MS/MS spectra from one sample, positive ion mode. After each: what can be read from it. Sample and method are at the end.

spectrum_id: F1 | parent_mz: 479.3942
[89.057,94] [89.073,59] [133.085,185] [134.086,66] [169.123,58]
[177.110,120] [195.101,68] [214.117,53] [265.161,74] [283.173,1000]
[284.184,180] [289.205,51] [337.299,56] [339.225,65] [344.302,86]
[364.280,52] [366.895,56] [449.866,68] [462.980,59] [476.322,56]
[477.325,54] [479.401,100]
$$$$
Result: Likely formula C26H54O7 ([M+H]+, ion C26H55O7+). Confidence 0.82. Eluted at 435 s.
Peaks: 283.173 C12H27O7+; 195.101 C11H15O3+; 169.123 C10H17O2+
Chance of each structure for C26H54O7 [M+H]+: 3,6,9,12,15,18-Hexaoxadotriacontan-1-ol, CCCCCCCCCCCCCCOCCOCCOCCOCCOCCOCCO, p=0.29; CCCCCCCCCCCCCCC(O)COCCOCCOCCOCCOCCO, p=0.04; something else, p=0.67

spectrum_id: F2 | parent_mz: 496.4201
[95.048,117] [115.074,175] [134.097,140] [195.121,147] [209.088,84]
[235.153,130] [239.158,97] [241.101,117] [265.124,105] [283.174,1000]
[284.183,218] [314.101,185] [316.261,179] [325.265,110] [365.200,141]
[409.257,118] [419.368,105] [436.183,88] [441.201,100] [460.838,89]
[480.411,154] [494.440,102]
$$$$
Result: Tentatively 3,6,9,12,15,18-Hexaoxadotriacontan-1-ol, CCCCCCCCCCCCCCOCCOCCOCCOCCOCCOCCO or a related isomer (C26H54O7, [M+NH4]+). This scan alone may not settle the call. Confidence 0.53. Eluted at 437 s.
Peaks: 283.174 C12H27O7+; 235.153 C11H23O5+; 195.121 C8H19O5+; 115.074 C6H11O2+; 95.048 C6H7O+
Chance of each structure for C26H54O7 [M+NH4]+: 3,6,9,12,15,18-Hexaoxadotriacontan-1-ol, CCCCCCCCCCCCCCOCCOCCOCCOCCOCCOCCO, p=0.53; something else, p=0.47

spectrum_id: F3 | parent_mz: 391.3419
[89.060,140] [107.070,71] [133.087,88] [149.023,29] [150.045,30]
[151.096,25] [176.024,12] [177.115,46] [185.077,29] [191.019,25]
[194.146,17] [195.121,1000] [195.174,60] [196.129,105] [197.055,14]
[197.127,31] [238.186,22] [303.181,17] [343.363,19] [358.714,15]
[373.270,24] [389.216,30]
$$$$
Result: Tentatively 2-[2-[2-(2-tetradecoxyethoxy)ethoxy]ethoxy]ethanol, CCCCCCCCCCCCCCOCCOCCOCCOCCO or a related isomer (C22H46O5, [M+H]+). Confidence 0.57. Eluted at 437 s.
Peaks: 195.174 C13H23O+; 195.121 C8H19O5+; 107.070 C4H11O3+
Chance of each structure for C22H46O5 [M+H]+: 2-[2-[2-(2-tetradecoxyethoxy)ethoxy]ethoxy]ethanol, CCCCCCCCCCCCCCOCCOCCOCCOCCO, p=0.57; something else, p=0.43

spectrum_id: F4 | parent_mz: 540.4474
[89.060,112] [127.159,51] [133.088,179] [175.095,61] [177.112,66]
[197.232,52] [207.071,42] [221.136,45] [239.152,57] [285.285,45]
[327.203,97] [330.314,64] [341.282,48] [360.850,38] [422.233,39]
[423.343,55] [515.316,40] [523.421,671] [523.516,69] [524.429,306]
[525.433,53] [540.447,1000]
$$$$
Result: Composition C28H62NO8+; not identified further. This scan alone may not settle the call. Confidence 0.91. Eluted at 439 s.
Peaks: 540.447 precursor; 523.421 C28H59O8+; 423.343 C26H47O4+; 327.203 C14H31O8+; 175.095 C8H15O4+

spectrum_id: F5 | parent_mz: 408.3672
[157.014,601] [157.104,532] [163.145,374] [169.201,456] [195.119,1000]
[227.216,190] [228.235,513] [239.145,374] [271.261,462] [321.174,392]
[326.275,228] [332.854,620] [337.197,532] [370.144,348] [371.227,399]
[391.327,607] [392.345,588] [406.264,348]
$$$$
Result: Tentative composition C22H50NO5+. This scan alone may not settle the call. Much of the strong signal is not assigned to this ion. Eluted at 440 s.

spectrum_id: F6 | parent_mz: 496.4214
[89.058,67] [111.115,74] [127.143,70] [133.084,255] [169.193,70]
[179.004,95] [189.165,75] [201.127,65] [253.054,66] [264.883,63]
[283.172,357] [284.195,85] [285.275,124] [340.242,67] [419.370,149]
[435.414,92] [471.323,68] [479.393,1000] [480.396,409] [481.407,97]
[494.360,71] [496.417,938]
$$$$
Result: Tentatively 3,6,9,12,15,18-Hexaoxadotriacontan-1-ol, CCCCCCCCCCCCCCOCCOCCOCCOCCOCCOCCO or a related isomer (C26H54O7, [M+NH4]+). This scan alone may not settle the call. Confidence 0.53. Eluted at 440 s.
Peaks: 496.417 precursor; 479.393 C26H55O7+; 419.370 C24H51O5+; 201.127 C14H17O+; 189.165 C14H21+; 169.193 C12H25+; 111.115 C8H15+
Chance of each structure for C26H54O7 [M+NH4]+: 3,6,9,12,15,18-Hexaoxadotriacontan-1-ol, CCCCCCCCCCCCCCOCCOCCOCCOCCOCCOCCO, p=0.53; something else, p=0.47

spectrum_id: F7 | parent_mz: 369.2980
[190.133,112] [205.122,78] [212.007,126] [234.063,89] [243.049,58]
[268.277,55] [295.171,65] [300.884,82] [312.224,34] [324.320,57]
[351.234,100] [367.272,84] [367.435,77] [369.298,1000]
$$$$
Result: Tentative composition C22H41O4+. This scan alone may not settle the call. Eluted at 441 s.

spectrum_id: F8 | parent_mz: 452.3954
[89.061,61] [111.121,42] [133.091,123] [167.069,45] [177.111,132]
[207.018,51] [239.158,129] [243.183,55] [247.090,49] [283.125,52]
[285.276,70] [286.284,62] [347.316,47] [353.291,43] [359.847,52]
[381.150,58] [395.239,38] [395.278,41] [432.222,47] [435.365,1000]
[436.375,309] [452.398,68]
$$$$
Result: Likely formula C24H50O6 ([M+NH4]+, ion C24H54NO6+). Class: Organooxygen compounds. This scan alone may not settle the call. Confidence 0.93. Eluted at 442 s.
Peaks: 452.398 precursor; 435.365 C24H51O6+; 347.316 C20H43O4+
Chance of each structure for C24H50O6 [M+NH4]+: CCCCCCCCCCCCCCOCCOCCOCCOCCOCCO, p=0.47; something else, p=0.53

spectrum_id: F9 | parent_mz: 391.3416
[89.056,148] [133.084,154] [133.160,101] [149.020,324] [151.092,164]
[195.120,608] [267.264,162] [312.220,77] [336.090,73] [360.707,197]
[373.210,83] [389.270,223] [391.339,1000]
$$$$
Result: Tentative composition C22H47O5+. This scan alone may not settle the call. Much of the strong signal is not assigned to this ion. Eluted at 443 s.

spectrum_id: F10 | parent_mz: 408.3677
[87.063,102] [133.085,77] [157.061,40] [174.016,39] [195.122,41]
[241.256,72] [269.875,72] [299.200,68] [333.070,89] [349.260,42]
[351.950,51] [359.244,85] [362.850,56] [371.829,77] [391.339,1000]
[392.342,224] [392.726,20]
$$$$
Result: Tentatively 2-[2-[2-(2-tetradecoxyethoxy)ethoxy]ethoxy]ethanol, CCCCCCCCCCCCCCOCCOCCOCCOCCO or a related isomer (C22H46O5, [M+NH4]+). This scan alone may not settle the call. Confidence 0.60. Eluted at 443 s.
Peaks: 391.339 C22H47O5+; 195.122 C8H19O5+
Chance of each structure for C22H46O5 [M+NH4]+: 2-[2-[2-(2-tetradecoxyethoxy)ethoxy]ethoxy]ethanol, CCCCCCCCCCCCCCOCCOCCOCCOCCO, p=0.60; something else, p=0.40

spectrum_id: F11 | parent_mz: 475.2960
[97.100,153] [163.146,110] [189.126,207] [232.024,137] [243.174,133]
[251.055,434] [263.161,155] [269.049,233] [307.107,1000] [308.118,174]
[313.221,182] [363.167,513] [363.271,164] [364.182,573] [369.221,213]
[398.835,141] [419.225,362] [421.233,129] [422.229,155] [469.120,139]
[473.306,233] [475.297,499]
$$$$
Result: Composition C28H44O4P+; not identified further. This scan alone may not settle the call. Eluted at 444 s.

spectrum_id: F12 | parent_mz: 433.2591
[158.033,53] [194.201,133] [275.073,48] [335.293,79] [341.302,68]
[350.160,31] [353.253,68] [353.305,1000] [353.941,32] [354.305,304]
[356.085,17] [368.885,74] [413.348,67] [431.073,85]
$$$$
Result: Tentative composition C20H42NaO6S+. Confidence 0.53. Eluted at 449 s.
Peaks: 353.305 C20H42NaO3+; 353.253 C19H38NaO2S+; 335.293 C20H40NaO2+
Chance of each structure for C20H42O6S [M+Na]+: 2-(2-hexadecoxyethoxy)ethyl hydrogen sulfate, CCCCCCCCCCCCCCCCOCCOCCOS(=O)(=O)O, p=0.46; something else, p=0.54

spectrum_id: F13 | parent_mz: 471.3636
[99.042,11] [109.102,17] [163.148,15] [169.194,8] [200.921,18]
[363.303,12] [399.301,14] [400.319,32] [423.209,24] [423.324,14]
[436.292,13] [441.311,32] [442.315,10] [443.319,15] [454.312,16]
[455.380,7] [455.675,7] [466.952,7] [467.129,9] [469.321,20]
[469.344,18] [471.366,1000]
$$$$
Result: By mass alone: 169.194 C12H25+, 109.102 C8H13+. No confident formula. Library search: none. Eluted at 461 s.

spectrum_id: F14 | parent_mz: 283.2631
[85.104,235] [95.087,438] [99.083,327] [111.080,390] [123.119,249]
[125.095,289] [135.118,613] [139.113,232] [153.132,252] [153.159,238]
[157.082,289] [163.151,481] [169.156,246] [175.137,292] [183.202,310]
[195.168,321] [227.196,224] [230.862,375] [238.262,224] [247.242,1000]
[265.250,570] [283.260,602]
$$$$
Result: Losses from the precursor: 2 H2O to 247.242. Formula candidates: C18H35O2+, score 0.73. The first would be C18H34O2 as [M+H]+. Under C18H35O2+: fragment formulas: 265.250 C18H33O+, 247.242 C18H31+, 139.113 C9H15O+, 135.118 C10H15+, 125.095 C8H13O+, 123.119 C9H15+, 111.080 C7H11O+, 95.087 C7H11+. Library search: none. Eluted at 463 s.

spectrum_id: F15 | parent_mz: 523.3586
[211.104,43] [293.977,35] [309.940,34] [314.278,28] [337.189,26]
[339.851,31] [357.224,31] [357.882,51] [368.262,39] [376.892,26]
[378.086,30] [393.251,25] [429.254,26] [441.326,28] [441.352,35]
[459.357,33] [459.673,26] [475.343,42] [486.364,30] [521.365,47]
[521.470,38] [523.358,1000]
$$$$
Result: Composition C28H52NaO7+; not identified further. This ion alone may not settle the call. Eluted at 468 s.

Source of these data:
Organism: Homo sapiens
Acquired on: maXis
Extract: ethanol-water 1:1
Material: facial skin swab
Clinical group: healthy
Method: C18 reverse phase, ESI positive, maXis
Project: Shiseido skin samples
